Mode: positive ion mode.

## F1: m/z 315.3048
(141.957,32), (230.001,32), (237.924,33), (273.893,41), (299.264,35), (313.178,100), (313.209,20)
Best ion formula, uncertain: C23H39+. This ion alone may not settle the call. Retention 7.0 min.

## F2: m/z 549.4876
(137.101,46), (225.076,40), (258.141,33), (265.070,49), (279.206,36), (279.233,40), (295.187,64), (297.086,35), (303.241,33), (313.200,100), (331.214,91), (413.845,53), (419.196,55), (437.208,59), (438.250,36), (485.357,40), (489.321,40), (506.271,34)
Best ion formula, uncertain: C35H65O4+. This ion alone may not settle the call. Retention 8.8 min.

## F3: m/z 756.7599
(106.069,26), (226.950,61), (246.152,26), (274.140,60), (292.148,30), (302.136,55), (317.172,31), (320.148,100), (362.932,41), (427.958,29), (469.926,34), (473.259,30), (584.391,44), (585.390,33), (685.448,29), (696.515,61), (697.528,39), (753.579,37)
Best ion formula, uncertain: C51H98NO2+. Retention 12.2 min.

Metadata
Organism or sample type: Cyanobacteria
Instrument: maXis
Preparation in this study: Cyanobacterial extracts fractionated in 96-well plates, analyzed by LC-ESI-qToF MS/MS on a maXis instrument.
This injection: method: LC-ESI-qToF MS/MS, maXis
Dataset: Cyanobacteria
